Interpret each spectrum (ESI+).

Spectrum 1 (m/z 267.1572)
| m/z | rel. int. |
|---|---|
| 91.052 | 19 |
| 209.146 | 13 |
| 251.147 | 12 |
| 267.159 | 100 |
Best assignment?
Ion formula probably C15H23O4+. A better scan would help confirm this. RT = 6.9 min

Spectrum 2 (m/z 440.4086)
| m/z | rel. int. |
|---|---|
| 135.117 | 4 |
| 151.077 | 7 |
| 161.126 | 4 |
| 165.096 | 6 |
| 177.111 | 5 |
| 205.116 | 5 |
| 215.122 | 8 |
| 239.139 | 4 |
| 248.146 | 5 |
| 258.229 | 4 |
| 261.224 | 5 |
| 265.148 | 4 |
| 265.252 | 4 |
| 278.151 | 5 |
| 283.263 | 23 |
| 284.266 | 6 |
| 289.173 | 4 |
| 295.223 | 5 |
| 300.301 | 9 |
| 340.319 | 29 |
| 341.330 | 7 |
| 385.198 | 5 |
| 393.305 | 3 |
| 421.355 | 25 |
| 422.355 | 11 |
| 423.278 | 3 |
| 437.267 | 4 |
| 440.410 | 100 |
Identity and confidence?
Ion formula probably C27H54NO3+. RT = 6.7 min

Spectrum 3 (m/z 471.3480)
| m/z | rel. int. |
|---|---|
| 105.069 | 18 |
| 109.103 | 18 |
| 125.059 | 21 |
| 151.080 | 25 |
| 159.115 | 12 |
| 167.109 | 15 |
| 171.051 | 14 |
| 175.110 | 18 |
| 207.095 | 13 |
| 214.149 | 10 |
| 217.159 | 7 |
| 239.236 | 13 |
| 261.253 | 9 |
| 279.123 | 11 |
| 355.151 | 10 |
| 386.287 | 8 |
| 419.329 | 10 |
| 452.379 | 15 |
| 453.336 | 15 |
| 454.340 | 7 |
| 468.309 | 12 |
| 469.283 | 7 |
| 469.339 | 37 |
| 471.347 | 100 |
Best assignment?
Ion formula probably C30H47O4+. RT = 6.9 min

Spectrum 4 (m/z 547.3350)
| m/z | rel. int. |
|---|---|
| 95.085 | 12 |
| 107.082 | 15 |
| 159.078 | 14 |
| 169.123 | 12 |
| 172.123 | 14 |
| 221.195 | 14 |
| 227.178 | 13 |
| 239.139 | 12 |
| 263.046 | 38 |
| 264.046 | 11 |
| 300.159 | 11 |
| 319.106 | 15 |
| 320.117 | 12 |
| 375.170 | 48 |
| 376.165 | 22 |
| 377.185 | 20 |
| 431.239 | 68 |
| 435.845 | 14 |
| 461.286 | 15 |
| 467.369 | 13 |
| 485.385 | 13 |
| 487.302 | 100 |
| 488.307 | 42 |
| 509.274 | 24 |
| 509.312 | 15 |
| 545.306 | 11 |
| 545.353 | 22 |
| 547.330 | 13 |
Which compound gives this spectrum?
Mass differences fit HPO3 to 467.369. Small ions: 169.123 C10H17O2+. RT = 7.0 min

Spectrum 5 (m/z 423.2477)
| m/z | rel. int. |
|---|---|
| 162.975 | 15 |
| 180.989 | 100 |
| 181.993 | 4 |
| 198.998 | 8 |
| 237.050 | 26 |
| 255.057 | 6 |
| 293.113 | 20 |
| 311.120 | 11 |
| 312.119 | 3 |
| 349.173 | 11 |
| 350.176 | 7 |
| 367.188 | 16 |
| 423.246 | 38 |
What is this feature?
Likely formula C20H39O7P ([M+H]+, ion C20H40O7P+). A better scan would help confirm this. RT = 6.8 min.
Structure candidates for C20H39O7P [M+H]+, most likely first: dibutyl 2-dibutoxyphosphorylbutanedioate, CCCCOC(=O)CC(C(=O)OCCCC)P(=O)(OCCCC)OCCCC 0.27; (1,4-dioctoxy-1,4-dioxobutan-2-yl)phosphonic acid, CCCCCCCCOC(=O)CC(C(=O)OCCCCCCCC)P(=O)(O)O 0.05; not listed 0.68
Peaks: 180.989 C4H6O6P+; 237.050 C8H14O6P+ (loss of C12H26O); 293.113 C12H22O6P+ (loss of C8H18O); 367.188 C16H32O7P+ (loss of C4H8); 423.246 C20H40O7P+ (precursor)

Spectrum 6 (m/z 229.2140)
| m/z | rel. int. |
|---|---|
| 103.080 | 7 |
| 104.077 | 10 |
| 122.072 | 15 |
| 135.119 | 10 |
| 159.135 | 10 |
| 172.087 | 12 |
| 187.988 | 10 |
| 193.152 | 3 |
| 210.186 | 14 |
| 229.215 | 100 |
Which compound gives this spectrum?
Ion formula probably C14H29O2+. A better scan would help confirm this. RT = 7.0 min

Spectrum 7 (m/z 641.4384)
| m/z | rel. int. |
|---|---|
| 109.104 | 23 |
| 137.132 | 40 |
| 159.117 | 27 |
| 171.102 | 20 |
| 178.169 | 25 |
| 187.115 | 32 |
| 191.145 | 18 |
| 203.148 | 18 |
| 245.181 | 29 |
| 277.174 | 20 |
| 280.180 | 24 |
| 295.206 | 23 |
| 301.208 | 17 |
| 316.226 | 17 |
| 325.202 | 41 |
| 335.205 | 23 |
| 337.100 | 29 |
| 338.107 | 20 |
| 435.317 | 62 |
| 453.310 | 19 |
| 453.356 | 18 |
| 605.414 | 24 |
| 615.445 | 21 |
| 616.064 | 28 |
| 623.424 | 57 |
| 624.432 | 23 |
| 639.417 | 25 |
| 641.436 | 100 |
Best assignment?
Mass differences fit H2O to 623.424, 2 H2O to 605.414. Small ions: 159.117 C12H15+. RT = 6.8 min

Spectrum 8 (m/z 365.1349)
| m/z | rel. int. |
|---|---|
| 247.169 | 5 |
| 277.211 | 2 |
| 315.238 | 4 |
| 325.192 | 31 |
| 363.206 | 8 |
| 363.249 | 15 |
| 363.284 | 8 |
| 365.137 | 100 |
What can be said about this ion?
Ion formula probably C20H22NaO5+. Another ion of the same compound would help confirm this. RT = 6.7 min

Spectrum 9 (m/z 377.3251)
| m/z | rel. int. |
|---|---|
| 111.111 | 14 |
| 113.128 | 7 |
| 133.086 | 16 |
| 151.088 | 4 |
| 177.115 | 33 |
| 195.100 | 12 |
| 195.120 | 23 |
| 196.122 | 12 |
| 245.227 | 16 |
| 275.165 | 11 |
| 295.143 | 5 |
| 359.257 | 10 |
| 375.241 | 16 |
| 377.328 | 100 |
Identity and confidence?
Likely formula C21H44O5 ([M+H]+, ion C21H45O5+). RT = 6.7 min

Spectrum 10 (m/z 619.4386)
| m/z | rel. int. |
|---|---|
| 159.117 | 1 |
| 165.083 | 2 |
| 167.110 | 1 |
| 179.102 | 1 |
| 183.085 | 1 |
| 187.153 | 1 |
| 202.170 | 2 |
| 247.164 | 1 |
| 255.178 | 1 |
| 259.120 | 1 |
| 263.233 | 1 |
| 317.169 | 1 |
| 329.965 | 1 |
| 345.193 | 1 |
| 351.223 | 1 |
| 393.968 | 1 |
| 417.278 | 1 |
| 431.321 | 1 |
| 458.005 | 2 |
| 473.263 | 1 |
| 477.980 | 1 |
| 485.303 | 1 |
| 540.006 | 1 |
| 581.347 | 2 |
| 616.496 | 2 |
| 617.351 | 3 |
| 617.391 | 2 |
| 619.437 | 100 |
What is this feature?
Ion formula probably C31H64NaO10+. Another ion of the same compound would help confirm this. RT = 6.6 min

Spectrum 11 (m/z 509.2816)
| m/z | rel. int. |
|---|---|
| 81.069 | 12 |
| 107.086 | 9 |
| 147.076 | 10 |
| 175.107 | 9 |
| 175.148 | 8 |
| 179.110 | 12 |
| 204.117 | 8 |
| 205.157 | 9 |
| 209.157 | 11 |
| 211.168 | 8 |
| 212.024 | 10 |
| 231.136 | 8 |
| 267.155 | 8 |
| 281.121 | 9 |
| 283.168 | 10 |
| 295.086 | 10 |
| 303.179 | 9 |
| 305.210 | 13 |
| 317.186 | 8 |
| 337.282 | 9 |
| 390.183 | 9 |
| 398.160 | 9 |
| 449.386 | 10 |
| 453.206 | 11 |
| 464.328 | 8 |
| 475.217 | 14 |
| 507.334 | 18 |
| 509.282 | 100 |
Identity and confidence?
Ion formula probably C29H43NaO4P+. Another ion of the same compound would help confirm this. RT = 7.0 min

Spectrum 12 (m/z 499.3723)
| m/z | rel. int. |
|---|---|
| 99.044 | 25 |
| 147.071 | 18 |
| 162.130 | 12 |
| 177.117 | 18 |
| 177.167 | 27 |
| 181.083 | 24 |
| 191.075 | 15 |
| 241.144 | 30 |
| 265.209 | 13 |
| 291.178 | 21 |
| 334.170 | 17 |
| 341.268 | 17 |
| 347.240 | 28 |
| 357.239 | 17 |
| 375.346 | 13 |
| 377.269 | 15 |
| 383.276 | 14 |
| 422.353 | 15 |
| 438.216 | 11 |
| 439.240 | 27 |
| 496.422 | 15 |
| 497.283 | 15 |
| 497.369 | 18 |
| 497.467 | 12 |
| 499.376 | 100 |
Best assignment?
Ion formula probably C30H52NaO4+. A better scan would help confirm this. RT = 6.9 min

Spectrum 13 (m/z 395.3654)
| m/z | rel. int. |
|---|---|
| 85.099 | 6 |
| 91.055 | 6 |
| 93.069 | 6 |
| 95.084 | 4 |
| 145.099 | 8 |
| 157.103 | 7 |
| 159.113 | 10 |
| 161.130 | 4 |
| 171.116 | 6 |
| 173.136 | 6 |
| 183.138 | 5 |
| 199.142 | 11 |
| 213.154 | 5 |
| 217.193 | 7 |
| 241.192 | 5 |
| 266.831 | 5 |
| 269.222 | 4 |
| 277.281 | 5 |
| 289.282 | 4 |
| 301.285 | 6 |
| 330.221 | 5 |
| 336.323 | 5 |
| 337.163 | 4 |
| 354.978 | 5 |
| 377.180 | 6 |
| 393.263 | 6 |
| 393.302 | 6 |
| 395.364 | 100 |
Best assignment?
Ion formula probably C29H47+. A better scan would help confirm this. RT = 7.0 min

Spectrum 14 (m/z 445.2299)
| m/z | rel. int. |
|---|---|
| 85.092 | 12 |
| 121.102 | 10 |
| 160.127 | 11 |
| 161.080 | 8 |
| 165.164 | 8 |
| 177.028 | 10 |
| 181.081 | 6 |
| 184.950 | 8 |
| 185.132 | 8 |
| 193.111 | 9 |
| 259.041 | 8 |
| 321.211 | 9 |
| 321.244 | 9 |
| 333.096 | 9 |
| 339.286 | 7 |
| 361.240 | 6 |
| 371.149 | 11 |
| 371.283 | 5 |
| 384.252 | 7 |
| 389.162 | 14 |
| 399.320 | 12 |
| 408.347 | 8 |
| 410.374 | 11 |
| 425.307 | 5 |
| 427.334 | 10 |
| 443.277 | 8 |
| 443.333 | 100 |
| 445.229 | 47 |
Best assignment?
Ion formula probably C20H39NaO7P+. A better scan would help confirm this. Much of the strong signal is not assigned to this ion. RT = 6.8 min

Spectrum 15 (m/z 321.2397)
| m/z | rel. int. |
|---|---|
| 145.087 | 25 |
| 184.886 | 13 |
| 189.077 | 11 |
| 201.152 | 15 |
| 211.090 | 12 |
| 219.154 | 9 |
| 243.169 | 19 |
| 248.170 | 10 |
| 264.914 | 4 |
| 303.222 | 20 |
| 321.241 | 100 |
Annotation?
Ion formula probably C20H33O3+. A better scan would help confirm this. RT = 6.8 min

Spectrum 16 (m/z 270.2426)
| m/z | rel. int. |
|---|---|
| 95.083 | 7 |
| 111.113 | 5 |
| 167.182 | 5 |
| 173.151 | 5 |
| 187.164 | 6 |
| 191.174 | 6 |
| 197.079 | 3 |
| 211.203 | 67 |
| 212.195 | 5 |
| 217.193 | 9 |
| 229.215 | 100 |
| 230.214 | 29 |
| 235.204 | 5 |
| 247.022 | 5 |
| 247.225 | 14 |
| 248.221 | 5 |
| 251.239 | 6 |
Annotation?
Ion formula C16H32NO2+; adduct and structure open. A better scan would help confirm this. Much of the strong signal is not assigned to this ion. RT = 7.0 min

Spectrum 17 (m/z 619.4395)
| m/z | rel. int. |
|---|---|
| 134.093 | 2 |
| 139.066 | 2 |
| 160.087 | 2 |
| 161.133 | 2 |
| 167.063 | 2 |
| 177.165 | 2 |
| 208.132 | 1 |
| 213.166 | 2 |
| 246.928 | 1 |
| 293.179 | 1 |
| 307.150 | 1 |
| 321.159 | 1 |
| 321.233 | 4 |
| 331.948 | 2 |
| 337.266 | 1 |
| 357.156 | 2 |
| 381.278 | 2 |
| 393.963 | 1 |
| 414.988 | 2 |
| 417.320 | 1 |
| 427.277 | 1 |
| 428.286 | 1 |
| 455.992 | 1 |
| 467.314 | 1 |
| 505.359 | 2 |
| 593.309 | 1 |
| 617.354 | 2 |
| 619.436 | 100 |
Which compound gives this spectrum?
Ion formula probably C31H64NaO10+. Another ion of the same compound would help confirm this. RT = 6.6 min

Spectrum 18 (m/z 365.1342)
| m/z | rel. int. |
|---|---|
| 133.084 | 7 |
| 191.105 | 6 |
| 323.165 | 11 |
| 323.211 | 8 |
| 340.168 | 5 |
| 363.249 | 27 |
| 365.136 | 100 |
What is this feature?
Ion formula probably C20H22NaO5+. Another ion of the same compound would help confirm this. RT = 6.6 min

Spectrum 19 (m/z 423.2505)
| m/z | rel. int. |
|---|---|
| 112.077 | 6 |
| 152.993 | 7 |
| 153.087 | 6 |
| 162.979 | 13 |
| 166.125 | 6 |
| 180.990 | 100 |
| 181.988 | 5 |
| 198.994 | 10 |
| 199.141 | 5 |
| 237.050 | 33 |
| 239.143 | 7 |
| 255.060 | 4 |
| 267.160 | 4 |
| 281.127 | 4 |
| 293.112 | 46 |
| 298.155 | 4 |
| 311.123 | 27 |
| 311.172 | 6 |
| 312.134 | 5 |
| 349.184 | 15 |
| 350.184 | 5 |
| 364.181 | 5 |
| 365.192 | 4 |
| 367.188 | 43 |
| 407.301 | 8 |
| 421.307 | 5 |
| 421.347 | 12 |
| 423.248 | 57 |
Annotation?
[M+H]+ of C20H39O7P, probably dibutyl 2-dibutoxyphosphorylbutanedioate, CCCCOC(=O)CC(C(=O)OCCCC)P(=O)(OCCCC)OCCCC. RT = 6.8 min.
Structure candidates for C20H39O7P [M+H]+, most likely first: dibutyl 2-dibutoxyphosphorylbutanedioate, CCCCOC(=O)CC(C(=O)OCCCC)P(=O)(OCCCC)OCCCC 0.74; not listed 0.26
Peaks: 152.993 C3H6O5P+; 162.979 C4H4O5P+; 180.990 C4H6O6P+; 293.112 C12H22O6P+ (loss of C8H18O); 311.123 C12H24O7P+ (loss of C8H16); 367.188 C16H32O7P+ (loss of C4H8); 423.248 C20H40O7P+ (precursor)

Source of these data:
Mass spectrometer: maXis
This injection: run type: blank
Project: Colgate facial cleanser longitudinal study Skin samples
